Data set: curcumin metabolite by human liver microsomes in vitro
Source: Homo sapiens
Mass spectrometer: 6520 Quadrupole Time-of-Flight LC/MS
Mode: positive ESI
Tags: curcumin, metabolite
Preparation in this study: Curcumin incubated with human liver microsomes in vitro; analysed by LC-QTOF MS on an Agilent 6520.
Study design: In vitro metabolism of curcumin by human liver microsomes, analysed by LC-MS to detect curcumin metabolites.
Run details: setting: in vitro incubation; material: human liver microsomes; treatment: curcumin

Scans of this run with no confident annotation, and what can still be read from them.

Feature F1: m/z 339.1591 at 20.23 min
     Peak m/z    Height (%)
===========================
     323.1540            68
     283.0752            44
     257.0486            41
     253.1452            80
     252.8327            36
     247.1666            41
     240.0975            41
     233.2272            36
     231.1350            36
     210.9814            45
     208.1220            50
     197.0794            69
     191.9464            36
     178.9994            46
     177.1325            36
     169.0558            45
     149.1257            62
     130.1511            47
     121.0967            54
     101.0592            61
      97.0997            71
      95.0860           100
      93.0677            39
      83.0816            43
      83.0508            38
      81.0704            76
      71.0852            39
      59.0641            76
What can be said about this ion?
Tentative composition C21H23O4+. Much of the strong signal is not assigned to this ion.

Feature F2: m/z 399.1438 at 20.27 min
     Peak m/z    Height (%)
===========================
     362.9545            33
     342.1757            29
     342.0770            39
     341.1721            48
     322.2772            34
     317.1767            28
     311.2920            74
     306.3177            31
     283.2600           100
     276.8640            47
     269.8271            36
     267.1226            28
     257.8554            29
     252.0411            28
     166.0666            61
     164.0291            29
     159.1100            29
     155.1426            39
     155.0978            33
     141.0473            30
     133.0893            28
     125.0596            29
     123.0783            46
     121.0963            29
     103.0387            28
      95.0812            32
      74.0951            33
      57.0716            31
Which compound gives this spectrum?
Low-mass fragments fit 125.0596 C7H9O2+, 121.0963 C4H13N2O2+, 103.0387 C4H7O3+.

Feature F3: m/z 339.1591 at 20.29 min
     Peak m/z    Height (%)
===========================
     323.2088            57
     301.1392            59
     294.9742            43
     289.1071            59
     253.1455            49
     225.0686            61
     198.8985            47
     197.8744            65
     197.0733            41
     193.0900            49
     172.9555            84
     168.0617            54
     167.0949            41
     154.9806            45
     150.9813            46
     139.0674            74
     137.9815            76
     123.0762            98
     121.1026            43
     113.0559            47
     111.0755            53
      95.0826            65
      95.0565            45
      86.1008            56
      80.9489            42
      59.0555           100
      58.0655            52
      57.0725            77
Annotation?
Tentative composition C21H23O4+. This scan alone may not settle the call. Much of the strong signal is not assigned to this ion.

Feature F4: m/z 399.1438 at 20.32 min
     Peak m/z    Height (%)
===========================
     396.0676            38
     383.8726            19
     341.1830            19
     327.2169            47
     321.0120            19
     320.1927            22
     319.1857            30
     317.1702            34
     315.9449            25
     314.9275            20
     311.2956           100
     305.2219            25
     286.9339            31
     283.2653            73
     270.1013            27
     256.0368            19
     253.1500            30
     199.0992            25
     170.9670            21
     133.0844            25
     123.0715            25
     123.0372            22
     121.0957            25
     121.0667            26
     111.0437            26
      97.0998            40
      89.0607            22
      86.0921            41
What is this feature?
Neutral losses: SO3 to 319.1857, C5H7NO3 to 270.1013.

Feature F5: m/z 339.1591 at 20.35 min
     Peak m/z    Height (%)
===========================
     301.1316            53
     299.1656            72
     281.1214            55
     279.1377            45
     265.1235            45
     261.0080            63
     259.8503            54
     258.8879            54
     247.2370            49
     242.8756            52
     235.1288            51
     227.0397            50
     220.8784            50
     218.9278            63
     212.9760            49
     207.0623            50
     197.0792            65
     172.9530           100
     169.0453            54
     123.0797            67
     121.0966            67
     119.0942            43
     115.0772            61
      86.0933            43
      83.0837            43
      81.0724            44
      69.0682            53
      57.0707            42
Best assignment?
Tentative composition C21H23O4+. This scan alone may not settle the call. Much of the strong signal is not assigned to this ion.

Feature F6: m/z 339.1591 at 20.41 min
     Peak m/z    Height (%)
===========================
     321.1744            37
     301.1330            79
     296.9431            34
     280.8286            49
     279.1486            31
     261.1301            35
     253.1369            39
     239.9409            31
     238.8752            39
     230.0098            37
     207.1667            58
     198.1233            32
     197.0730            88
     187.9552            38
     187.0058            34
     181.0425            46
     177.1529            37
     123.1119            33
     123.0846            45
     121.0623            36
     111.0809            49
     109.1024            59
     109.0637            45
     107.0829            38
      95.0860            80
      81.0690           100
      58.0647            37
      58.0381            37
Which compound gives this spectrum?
Tentative composition C21H23O4+. Much of the strong signal is not assigned to this ion.

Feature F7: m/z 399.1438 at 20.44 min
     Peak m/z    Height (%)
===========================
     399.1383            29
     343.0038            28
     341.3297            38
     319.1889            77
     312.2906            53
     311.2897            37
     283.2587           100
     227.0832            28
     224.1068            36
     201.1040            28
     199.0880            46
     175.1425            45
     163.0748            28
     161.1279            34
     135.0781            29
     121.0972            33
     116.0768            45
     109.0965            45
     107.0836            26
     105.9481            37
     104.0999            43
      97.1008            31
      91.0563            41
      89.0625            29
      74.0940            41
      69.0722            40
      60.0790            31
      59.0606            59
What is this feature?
Low-mass fragments fit 97.1008 C7H13+, 59.0606 C2H7N2+.

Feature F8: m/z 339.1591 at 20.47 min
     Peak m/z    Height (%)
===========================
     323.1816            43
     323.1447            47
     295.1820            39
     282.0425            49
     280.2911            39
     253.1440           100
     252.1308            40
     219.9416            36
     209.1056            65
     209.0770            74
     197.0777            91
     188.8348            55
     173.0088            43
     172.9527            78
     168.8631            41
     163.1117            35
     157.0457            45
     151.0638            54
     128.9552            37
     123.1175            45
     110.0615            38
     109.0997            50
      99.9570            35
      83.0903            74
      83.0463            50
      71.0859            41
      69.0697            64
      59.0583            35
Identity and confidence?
Tentative composition C21H23O4+. Much of the strong signal is not assigned to this ion.

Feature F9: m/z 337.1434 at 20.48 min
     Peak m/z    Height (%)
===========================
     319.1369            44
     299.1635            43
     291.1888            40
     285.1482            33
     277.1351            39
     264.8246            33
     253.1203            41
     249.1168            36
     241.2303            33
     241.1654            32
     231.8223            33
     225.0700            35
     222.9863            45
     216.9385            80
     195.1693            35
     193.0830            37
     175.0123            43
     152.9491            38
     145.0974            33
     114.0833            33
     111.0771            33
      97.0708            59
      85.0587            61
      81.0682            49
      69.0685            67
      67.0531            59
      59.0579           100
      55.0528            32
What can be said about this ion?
Tentative composition C21H21O4+. Much of the strong signal is not assigned to this ion.

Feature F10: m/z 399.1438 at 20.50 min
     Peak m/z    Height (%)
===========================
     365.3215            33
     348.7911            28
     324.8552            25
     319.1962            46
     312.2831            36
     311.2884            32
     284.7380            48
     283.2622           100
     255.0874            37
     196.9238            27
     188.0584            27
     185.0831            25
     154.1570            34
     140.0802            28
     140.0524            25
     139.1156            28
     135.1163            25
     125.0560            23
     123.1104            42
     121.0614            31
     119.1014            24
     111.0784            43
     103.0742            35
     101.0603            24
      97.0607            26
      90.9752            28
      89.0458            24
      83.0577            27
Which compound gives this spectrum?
Low-mass fragments fit 135.1163 C10H15+, 101.0603 C5H9O2+.

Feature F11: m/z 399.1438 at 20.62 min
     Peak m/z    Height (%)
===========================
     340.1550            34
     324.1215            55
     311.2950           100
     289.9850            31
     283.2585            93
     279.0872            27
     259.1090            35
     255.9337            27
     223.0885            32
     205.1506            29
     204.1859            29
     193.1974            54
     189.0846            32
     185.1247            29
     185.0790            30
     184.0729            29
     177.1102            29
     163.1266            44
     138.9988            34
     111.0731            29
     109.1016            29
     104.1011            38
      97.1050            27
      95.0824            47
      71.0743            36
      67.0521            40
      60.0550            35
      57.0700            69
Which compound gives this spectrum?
Low-mass fragments fit 109.1016 C8H13+, 57.0700 C4H9+.

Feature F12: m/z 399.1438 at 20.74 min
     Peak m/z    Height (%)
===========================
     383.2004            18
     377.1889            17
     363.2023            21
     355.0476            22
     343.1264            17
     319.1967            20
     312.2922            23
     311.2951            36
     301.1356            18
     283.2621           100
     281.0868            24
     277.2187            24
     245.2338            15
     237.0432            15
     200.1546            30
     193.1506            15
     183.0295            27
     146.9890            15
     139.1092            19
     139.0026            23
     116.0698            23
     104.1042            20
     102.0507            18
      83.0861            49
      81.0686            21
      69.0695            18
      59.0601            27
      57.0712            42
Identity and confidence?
Low-mass fragments fit 116.0698 C5H10NO2+, 83.0861 C6H11+, 69.0695 C5H9+, 59.0601 C2H7N2+.

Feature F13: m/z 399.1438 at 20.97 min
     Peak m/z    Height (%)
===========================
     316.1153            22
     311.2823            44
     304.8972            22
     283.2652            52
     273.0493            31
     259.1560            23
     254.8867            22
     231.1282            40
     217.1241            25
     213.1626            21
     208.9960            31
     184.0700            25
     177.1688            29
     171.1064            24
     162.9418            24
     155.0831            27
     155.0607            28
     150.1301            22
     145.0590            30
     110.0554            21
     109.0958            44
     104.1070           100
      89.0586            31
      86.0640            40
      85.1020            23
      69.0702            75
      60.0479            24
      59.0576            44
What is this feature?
Low-mass fragments fit 104.1070 C5H14NO+, 89.0586 C4H9O2+, 69.0702 C5H9+. Possible markers: 104.1070 (choline), 89.0586 (polyethylene glycol unit).

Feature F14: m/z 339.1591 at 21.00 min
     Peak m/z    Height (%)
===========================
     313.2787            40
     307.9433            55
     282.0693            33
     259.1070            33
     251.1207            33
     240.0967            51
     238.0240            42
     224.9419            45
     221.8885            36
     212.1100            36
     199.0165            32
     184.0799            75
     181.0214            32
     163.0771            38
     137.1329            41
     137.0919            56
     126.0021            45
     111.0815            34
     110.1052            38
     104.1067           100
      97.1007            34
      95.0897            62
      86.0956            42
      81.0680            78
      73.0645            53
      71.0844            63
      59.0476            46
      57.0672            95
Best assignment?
Low-mass fragments fit 137.1329 C10H17+, 104.1067 C5H14NO+, 97.1007 C7H13+, 86.0956 C5H12N+, 71.0844 C5H11+. Possible markers: 104.1067 (choline), 86.0956 (leucine or isoleucine immonium).

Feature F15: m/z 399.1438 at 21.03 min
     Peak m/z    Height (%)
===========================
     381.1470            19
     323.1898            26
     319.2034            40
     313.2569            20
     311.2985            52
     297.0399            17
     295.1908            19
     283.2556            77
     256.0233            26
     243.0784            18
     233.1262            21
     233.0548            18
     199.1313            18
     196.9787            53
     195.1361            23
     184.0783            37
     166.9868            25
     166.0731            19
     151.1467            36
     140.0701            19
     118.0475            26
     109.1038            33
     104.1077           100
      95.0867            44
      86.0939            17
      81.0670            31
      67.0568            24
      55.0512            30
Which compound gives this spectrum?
Low-mass fragments fit 104.1077 C5H14NO+. Possible markers: 104.1077 (choline).

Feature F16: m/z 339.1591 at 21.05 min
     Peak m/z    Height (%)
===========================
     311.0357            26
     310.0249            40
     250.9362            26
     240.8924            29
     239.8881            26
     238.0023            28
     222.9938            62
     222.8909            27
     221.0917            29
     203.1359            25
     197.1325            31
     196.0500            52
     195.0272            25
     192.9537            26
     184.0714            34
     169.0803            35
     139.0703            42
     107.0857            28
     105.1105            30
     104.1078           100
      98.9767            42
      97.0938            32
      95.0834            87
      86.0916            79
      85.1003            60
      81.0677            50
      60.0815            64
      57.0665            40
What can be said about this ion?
Low-mass fragments fit 107.0857 C8H11+, 85.1003 C6H13+, 60.0815 C3H10N+.

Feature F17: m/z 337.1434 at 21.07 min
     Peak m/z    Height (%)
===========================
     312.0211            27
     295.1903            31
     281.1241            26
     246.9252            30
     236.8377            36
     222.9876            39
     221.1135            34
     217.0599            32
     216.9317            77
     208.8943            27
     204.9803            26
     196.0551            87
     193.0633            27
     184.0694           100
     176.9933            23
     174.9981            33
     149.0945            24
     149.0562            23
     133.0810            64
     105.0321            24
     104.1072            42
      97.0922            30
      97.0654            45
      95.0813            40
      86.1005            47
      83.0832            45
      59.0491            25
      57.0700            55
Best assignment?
Low-mass fragments fit 104.1072 C5H14NO+, 97.0654 C6H9O+, 59.0491 C3H7O+, 57.0700 C4H9+. Possible markers: 104.1072 (choline).

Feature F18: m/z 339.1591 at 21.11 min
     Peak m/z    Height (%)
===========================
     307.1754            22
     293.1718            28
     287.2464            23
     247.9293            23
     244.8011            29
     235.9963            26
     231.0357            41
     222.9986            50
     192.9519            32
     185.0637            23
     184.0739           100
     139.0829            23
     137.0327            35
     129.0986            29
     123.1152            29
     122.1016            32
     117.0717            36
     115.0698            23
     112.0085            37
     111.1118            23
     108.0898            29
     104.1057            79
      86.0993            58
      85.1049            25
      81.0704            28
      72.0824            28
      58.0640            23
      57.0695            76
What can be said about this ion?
Low-mass fragments fit 81.0704 C6H9+, 58.0640 C3H8N+, 57.0695 C4H9+.

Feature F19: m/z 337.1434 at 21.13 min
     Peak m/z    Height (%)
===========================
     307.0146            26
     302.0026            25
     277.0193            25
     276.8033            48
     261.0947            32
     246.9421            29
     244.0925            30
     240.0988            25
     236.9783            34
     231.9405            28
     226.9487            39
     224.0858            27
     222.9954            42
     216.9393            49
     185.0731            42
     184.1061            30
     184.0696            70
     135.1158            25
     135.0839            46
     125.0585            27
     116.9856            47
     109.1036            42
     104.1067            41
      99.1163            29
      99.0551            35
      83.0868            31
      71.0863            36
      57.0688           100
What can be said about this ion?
Low-mass fragments fit 135.1158 C10H15+, 104.1067 C5H14NO+, 99.1163 C7H15+, 99.0551 C4H7N2O+, 71.0863 C5H11+, 57.0688 C4H9+. Possible markers: 104.1067 (choline).
